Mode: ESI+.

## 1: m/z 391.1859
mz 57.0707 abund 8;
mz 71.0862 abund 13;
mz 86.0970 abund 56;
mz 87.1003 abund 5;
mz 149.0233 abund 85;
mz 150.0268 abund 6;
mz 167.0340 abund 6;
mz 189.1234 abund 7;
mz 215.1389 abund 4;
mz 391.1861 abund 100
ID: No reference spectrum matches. Formula candidates: C20H27N2O6+ (63% of fragment height). By mass alone: 149.0233 C8H5O3+, 86.0970 C5H12N+. Possible markers: 149.0233 (phthalate), 86.0970 (leucine or isoleucine immonium). Eluted at 0.5 min.

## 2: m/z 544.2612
mz 70.0658 abund 100 "C4H8N+";
mz 72.0814 abund 19 "C4H10N+";
mz 84.0813 abund 8 "C5H10N+";
mz 90.9619 abund 7;
mz 116.0708 abund 10 "C5H10NO2+";
mz 155.8117 abund 8;
mz 199.1076 abund 47 "C9H15N2O3+";
mz 227.1026 abund 31 "C10H15N2O4+";
mz 259.0924 abund 13 "C10H15N2O6+";
mz 374.1565 abund 46 "C15H24N3O8+ (loss of C8H14N2O2)"
ID: [M+H]+ of C23H37N5O10; a weak lead is CC(NC(=O)C(N)C(C)C)C(=O)N1CCCC1C(=O)NC(CCC(=O)O)C(=O)NC(CCC(=O)O)C(=O)O or something close to it. Class: Polypeptides. Confidence 0.60. Eluted at 0.5 min.
Ranked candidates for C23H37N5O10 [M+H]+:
0.60 CC(NC(=O)C(N)C(C)C)C(=O)N1CCCC1C(=O)NC(CCC(=O)O)C(=O)NC(CCC(=O)O)C(=O)O
0.05 CC(N)C(=O)NC(C(=O)N1CCCC1C(=O)NC(CCC(=O)O)C(=O)NC(CCC(=O)O)C(=O)O)C(C)C (in silico)
0.35 something else

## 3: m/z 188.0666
mz 68.0502 abund 11 "C4H6N+ (loss of C2H4N2O4)";
mz 86.0970 abund 8;
mz 123.0555 abund 100;
mz 124.0588 abund 7;
mz 126.0299 abund 61 "C4H4N3O2+ (loss of C2H6O2)";
mz 127.0332 abund 3;
mz 132.1020 abund 4;
mz 143.1179 abund 6;
mz 144.0403 abund 44 "C4H6N3O3+ (loss of C2H4O)";
mz 188.0665 abund 29 "precursor"
ID: The ion is C6H10N3O4+. Class: Azoles. Confidence 1.00. Eluted at 0.6 min.

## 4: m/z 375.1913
mz 70.0659 abund 8 "C4H8N+";
mz 72.0815 abund 6 "C4H10N+";
mz 86.0970 abund 14 "C5H12N+";
mz 148.0605 abund 4 "C5H10NO4+";
mz 152.1069 abund 4 "C9H14NO+";
mz 170.1174 abund 4 "C9H16NO2+";
mz 201.1233 abund 16 "C9H17N2O3+ (loss of C11H10O2)";
mz 226.1186 abund 4;
mz 269.1282 abund 4 "C16H17N2O2+ (loss of C4H10O3)";
mz 375.1914 abund 100 "precursor"
ID: Ion formula probably C20H27N2O5+. Confidence 0.87. Eluted at 0.6 min.

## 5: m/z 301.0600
mz 70.0407 abund 52;
mz 85.0290 abund 100 "C4H5O2+";
mz 94.0655 abund 40 "C6H8N+";
mz 99.0446 abund 38 "C5H7O2+";
mz 113.0600 abund 46 "C6H9O2+ (loss of C4H4N4O3S)";
mz 122.0602 abund 53 "C7H8NO+ (loss of C3H5N3O4S)";
mz 126.0552 abund 29 "C6H8NO2+ (loss of C4H5N3O3S)";
mz 168.0655 abund 67 "C8H10NO3+ (loss of C2H3N3O2S)";
mz 207.0762 abund 57 "C10H11N2O3+ (loss of H2N2O2S)";
mz 243.0863 abund 32 "C9H13N3O5+•"
ID: Likely Tazobactam, CC1(Cn2ccnn2)C(C(=O)O)N2C(=O)CC2S1(=O)=O (C10H12N4O5S, [M+H]+). Class: Carboxylic acids and derivatives. Confidence 0.80. Eluted at 0.7 min.
Ranked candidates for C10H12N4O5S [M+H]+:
0.80 Tazobactam, CC1(Cn2ccnn2)C(C(=O)O)N2C(=O)CC2S1(=O)=O
0.05 CC1(n2ccnn2)CS(=O)(=O)C2CC(=O)N2C1C(=O)O
0.05 CC1C(=O)N2C(C(=O)O)C(C)(n3ccnn3)S(=O)(=O)C12
0.10 something else

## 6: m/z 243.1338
mz 84.0450 abund 63 "C4H6NO+ (loss of C7H13NO3)";
mz 86.0970 abund 100 "C5H12N+ (loss of C6H7NO4)";
mz 87.0446 abund 22 "C4H7O2+ (loss of C7H12N2O2)";
mz 98.9846 abund 54;
mz 109.0288 abund 36 "C6H5O2+ (loss of C5H14N2O2)";
mz 127.0391 abund 21 "C6H7O3+ (loss of C5H12N2O)";
mz 132.1020 abund 68 "C6H14NO2+ (loss of C5H5NO2)";
mz 180.0656 abund 23 "C9H10NO3+ (loss of C2H9NO)";
mz 186.0580 abund 28;
mz 197.1286 abund 41 "C10H17N2O2+ (loss of CH2O2)"
ID: The ion is C11H19N2O4+. This scan alone may not settle the call. Confidence 0.98. Eluted at 0.7 min.

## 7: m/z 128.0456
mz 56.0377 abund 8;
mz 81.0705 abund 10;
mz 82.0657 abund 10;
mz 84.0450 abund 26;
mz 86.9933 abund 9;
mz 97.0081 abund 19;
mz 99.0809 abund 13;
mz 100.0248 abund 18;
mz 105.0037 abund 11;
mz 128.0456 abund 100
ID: The ion is C4H6N3O2+. Possibly formed in the source. Eluted at 0.8 min.

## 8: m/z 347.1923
mz 60.0451 abund 33 "C2H6NO+";
mz 86.0970 abund 27 "C5H12N+";
mz 102.0554 abund 19 "C4H8NO2+";
mz 126.0550 abund 44 "C6H8NO2+";
mz 132.1019 abund 16 "C6H14NO2+";
mz 136.0617 abund 16 "C4H10NO4+";
mz 154.0497 abund 41 "C7H8NO3+ (loss of C7H19N3O3)";
mz 171.0762 abund 31 "C7H11N2O3+ (loss of C7H16N2O3)";
mz 189.0869 abund 100 "C7H13N2O4+ (loss of C7H14N2O2)";
mz 217.0819 abund 83 "C8H13N2O5+ (loss of C6H14N2O)"
ID: Ion C14H27N4O6+, likely [M+H]+ of C14H26N4O6; structure open. Confidence 0.78. Eluted at 0.9 min.

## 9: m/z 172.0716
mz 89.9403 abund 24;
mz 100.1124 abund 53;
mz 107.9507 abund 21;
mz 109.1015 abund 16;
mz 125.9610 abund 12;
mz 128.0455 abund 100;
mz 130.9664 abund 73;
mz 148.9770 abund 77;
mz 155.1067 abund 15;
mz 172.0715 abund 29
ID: Likely Metronidazole, Cc1ncc([N+](=O)[O-])n1CCO (C6H9N3O3, [M+H]+). Much of the strong signal is not assigned to this ion. Eluted at 1.0 min.

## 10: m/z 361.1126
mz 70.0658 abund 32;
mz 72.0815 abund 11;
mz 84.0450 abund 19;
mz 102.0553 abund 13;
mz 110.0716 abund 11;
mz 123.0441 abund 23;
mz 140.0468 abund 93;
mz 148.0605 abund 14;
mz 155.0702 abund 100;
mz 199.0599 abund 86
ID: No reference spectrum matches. No formula scored well. Losses from the precursor: C6H10O5 to 199.0599. By mass alone: 155.0702 C8H11O3+, 148.0605 C5H10NO4+, 123.0441 C7H7O2+, 110.0716 C5H8N3+, 102.0553 C4H8NO2+, 84.0450 C4H6NO+. Possible markers: 84.0450 (glutamate or glutamine fragment). Eluted at 1.0 min.

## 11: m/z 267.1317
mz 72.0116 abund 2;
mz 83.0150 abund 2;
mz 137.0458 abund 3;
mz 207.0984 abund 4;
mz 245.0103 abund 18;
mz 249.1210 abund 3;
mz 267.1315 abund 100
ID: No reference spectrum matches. No formula scored well. Losses from the precursor: H2O to 249.1210. Eluted at 1.4 min.

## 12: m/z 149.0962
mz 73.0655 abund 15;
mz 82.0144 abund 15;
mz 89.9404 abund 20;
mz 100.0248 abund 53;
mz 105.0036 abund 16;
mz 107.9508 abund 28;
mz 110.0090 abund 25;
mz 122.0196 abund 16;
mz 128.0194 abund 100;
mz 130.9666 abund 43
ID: Ion formula probably C10H13O+. Much of the strong signal is not assigned to this ion. Eluted at 1.5 min.

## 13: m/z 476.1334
mz 70.0658 abund 26 "C4H8N+";
mz 72.0815 abund 19 "C4H10N+";
mz 84.0449 abund 20 "C4H6NO+";
mz 86.0971 abund 21 "C5H12N+";
mz 110.0716 abund 14 "C5H8N3+";
mz 112.0397 abund 20 "C5H6NO2+";
mz 130.0500 abund 100 "C5H8NO3+";
mz 170.0570 abund 17 "C6H8N3O3+";
mz 177.0330 abund 28;
mz 201.0217 abund 72 "C8H9O4S+"
ID: Ion C18H26N3O10S+, likely [M+H]+ of C18H25N3O10S; structure open. Class: Carboxylic acids and derivatives. This scan alone may not settle the call. Confidence 0.92. Eluted at 2.0 min.

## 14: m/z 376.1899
mz 86.0969 abund 100 "C5H12N+";
mz 87.1003 abund 6;
mz 89.0602 abund 9 "C4H9O2+";
mz 100.0220 abund 10 "C4H6NS+";
mz 104.0532 abund 8 "C4H10NS+";
mz 146.0270 abund 19 "C5H8NO2S+";
mz 146.0633 abund 5 "C6H12NOS+";
mz 203.1389 abund 14 "C9H19N2O3+ (loss of C7H11NO2S)";
mz 209.1171 abund 9 "C12H17O3+ (loss of C4H13N3O2S)";
mz 295.1907 abund 7
ID: Ion formula probably C16H30N3O5S+. Confidence 0.57. Eluted at 2.8 min.

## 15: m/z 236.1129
mz 57.0343 abund 11 "C3H5O+ (loss of C6H13NO5)";
mz 81.0704 abund 9 "C6H9+ (loss of C3H9NO6)";
mz 101.0601 abund 21 "C5H9O2+ (loss of C4H9NO4)";
mz 105.0702 abund 10 "C8H9+ (loss of CH9NO6)";
mz 109.0651 abund 13 "C7H9O+ (loss of C2H9NO5)";
mz 123.0807 abund 10 "C8H11O+ (loss of CH7NO5)";
mz 133.1015 abund 9;
mz 150.9844 abund 9;
mz 159.0652 abund 100 "C7H11O4+ (loss of C2H7NO2)";
mz 160.0685 abund 10
ID: Ion formula probably C9H18NO6+. Confidence 0.84. Eluted at 2.9 min.
Ranked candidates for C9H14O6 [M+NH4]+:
0.22 triacetin, CC(=O)OCC(COC(C)=O)OC(C)=O
0.78 something else

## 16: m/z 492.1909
mz 100.0396 abund 7 "C4H6NO2+";
mz 106.0653 abund 7 "C7H8N+";
mz 128.0529 abund 27 "C6H10NS+";
mz 133.0648 abund 7 "C9H9O+";
mz 143.0815 abund 100 "C6H11N2O2+ (piece *N1CCN(CC)C(=O)C1=O)";
mz 145.0858 abund 10;
mz 147.0915 abund 8 "C9H11N2+";
mz 174.0583 abund 50 "C7H12NO2S+ (piece *CC1NC(C(=O)O)C(C)(C)S1)";
mz 350.1167 abund 69 "C16H20N3O4S+ (piece *C(=O)NC(C(=O)NCC1NC(C(=O)O)C(C)(C)S1)c1ccccc1)";
mz 351.1199 abund 13
ID: Likely CCN1CCN(C(=O)NC(C(=O)NCC2NC(C(=O)O)C(C)(C)S2)c2ccccc2)C(=O)C1=O (C22H29N5O6S, [M+H]+). Class: Carboxylic acids and derivatives. Confidence 0.74. Eluted at 3.1 min.
Ranked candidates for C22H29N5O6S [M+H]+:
0.74 CCN1CCN(C(=O)NC(C(=O)NCC2NC(C(=O)O)C(C)(C)S2)c2ccccc2)C(=O)C1=O
0.26 something else

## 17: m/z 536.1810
mz 70.0659 abund 7 "C4H8N+";
mz 106.0655 abund 7 "C7H8N+";
mz 128.0531 abund 11 "C6H10NS+";
mz 132.0446 abund 6 "C8H6NO+";
mz 143.0815 abund 100 "C6H11N2O2+";
mz 144.0848 abund 7;
mz 147.0918 abund 5 "C9H11N2+";
mz 160.0428 abund 25 "C6H10NO2S+";
mz 174.0584 abund 18 "C7H12NO2S+";
mz 350.1172 abund 27 "C16H20N3O4S+ (loss of C7H10N2O4)"
ID: [M+H]+ of C23H29N5O8S; a weak lead is CCN1CCN(C(=O)NC(C(=O)NC(C(=O)O)C2NC(C(=O)O)C(C)(C)S2)c2ccccc2)C(=O)C1=O or something close to it. Class: Carboxylic acids and derivatives. Confidence 0.66. Eluted at 3.1 min.
Ranked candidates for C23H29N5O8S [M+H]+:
0.66 CCN1CCN(C(=O)NC(C(=O)NC(C(=O)O)C2NC(C(=O)O)C(C)(C)S2)c2ccccc2)C(=O)C1=O
0.34 something else

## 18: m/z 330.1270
mz 99.0444 abund 35 "C5H7O2+";
mz 120.0809 abund 24 "C8H10N+";
mz 127.0755 abund 62 "C7H11O2+";
mz 149.0710 abund 51 "C8H9N2O+ (piece *c1nc2ccc(OC)cc2[nH]1)";
mz 153.0909 abund 19 "C9H13O2+ (loss of C8H7N3S)";
mz 168.1021 abund 46 "C9H14NO2+ (loss of C8H6N2S)";
mz 182.0634 abund 100 "C9H12NOS+ (piece *SCc1ncc(C)c(OC)c1C)";
mz 267.1588 abund 21;
mz 297.1471 abund 17 "C17H19N3O2+•";
mz 330.1268 abund 81 "precursor"
ID: Likely Ufiprazole, COc1ccc2nc(SCc3ncc(C)c(OC)c3C)[nH]c2c1 (C17H19N3O2S, [M+H]+). Class: Benzimidazoles. Confidence 0.76. Eluted at 3.1 min.
Ranked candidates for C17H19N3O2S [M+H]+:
0.76 Ufiprazole, COc1ccc2nc(SCc3ncc(C)c(OC)c3C)[nH]c2c1
0.04 COc1ccc2[nH]c(SCc3ncc(C)c(OC)c3C)cc2n1
0.04 COc1c(C)cnc(CSC2=Nc3nc(CO)ccc3C2)c1C
0.16 something else

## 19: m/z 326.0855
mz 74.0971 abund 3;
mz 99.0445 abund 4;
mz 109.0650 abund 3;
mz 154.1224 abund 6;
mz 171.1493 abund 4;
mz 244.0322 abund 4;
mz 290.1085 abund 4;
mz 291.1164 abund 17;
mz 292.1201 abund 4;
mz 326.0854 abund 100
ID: Best structure, with high confidence: Midazolam, Cc1ncc2n1-c1ccc(Cl)cc1C(c1ccccc1F)=NC2 (C18H13ClFN3, [M+H]+). Eluted at 3.3 min.

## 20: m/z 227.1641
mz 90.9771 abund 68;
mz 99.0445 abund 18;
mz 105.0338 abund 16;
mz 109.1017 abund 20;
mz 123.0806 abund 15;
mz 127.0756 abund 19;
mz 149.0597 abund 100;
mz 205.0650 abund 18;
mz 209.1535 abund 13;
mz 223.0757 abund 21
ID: Ion C13H23O3+, likely [M+H]+ of C13H22O3; structure open. Much of the strong signal is not assigned to this ion. Eluted at 3.3 min.

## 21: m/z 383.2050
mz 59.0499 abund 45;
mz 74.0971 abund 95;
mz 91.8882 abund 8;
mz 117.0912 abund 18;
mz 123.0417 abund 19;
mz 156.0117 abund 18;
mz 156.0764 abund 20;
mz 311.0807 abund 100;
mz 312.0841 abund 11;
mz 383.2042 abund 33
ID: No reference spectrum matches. No formula scored well. By mass alone: 117.0912 C6H13O2+. Eluted at 3.4 min.

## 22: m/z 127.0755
mz 55.0550 abund 8 "C4H7+ (loss of C3H4O2)";
mz 81.0705 abund 13 "C6H9+ (loss of CH2O2)";
mz 82.0657 abund 15;
mz 83.0497 abund 100 "C5H7O+ (loss of C2H4O)";
mz 84.0533 abund 5;
mz 84.9602 abund 15;
mz 100.0248 abund 12;
mz 105.0038 abund 7;
mz 118.0353 abund 5;
mz 127.0758 abund 8 "precursor"
ID: Ion formula probably C7H11O2+. Possibly formed in the source. Confidence 0.87. Eluted at 3.4 min.

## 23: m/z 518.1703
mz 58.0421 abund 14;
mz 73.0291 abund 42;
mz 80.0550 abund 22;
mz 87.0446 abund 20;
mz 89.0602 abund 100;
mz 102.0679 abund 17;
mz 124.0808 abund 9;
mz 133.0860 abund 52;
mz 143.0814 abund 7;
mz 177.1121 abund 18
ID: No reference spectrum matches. No formula scored well. By mass alone: 143.0814 C6H11N2O2+, 133.0860 C6H13O3+, 89.0602 C4H9O2+, 87.0446 C4H7O2+. Possible markers: 133.0860 (polyethylene glycol unit), 89.0602 (polyethylene glycol unit). Eluted at 3.5 min.

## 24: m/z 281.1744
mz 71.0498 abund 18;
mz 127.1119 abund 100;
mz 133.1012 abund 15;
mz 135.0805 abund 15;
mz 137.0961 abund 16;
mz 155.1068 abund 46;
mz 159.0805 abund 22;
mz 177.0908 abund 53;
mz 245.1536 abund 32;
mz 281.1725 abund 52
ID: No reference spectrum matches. No formula scored well. Losses from the precursor: 2 H2O to 245.1536. By mass alone: 155.1068 C9H15O2+, 137.0961 C9H13O+, 135.0805 C9H11O+, 133.1012 C10H13+, 127.1119 C8H15O+. Eluted at 3.6 min.

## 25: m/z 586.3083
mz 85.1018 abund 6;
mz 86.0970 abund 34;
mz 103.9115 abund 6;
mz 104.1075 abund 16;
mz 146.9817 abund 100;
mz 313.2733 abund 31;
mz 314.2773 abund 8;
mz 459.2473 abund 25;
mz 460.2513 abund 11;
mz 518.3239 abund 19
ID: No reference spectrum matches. No formula scored well. By mass alone: 104.1075 C5H14NO+, 86.0970 C5H12N+, 85.1018 C6H13+. Possible markers: 104.1075 (choline), 86.0970 (leucine or isoleucine immonium). Eluted at 5.2 min.

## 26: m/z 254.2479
mz 55.0550 abund 23 "C4H7+ (loss of C12H25NO)";
mz 57.0707 abund 31 "C4H9+ (loss of C12H23NO)";
mz 60.0452 abund 33 "C2H6NO+ (loss of C14H26)";
mz 69.0706 abund 32 "C5H9+ (loss of C11H23NO)";
mz 83.0862 abund 27 "C6H11+ (loss of C10H21NO)";
mz 88.0763 abund 14 "C4H10NO+ (loss of C12H22)";
mz 97.1017 abund 25 "C7H13+ (loss of C9H19NO)";
mz 111.1172 abund 23 "C8H15+ (loss of C8H17NO)";
mz 212.2371 abund 49 "C14H30N+ (loss of C2H2O)";
mz 254.2476 abund 100 "precursor"
ID: Ion C16H32NO+, likely [M+H]+ of C16H31NO; structure open. Confidence 0.79. Eluted at 6.6 min.

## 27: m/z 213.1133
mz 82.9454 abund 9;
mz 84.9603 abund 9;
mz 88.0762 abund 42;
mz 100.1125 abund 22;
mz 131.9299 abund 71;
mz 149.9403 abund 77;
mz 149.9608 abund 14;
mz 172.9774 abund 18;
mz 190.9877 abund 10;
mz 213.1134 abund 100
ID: Reads as inorganic or metal-containing ion. Confidence 0.80. Eluted at 8.4 min.

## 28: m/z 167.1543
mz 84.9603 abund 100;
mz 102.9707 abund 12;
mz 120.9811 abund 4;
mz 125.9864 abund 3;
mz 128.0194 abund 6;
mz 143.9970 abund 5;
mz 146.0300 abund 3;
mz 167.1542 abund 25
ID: Ion formula probably C10H19N2+. This spectrum alone may not be enough to confirm it. Much of the strong signal is not assigned to this ion. Eluted at 9.0 min.

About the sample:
Source: Homo sapiens
Instrument: Q Exactive
Study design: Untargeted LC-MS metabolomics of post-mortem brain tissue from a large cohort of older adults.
Material: brain tissue
Data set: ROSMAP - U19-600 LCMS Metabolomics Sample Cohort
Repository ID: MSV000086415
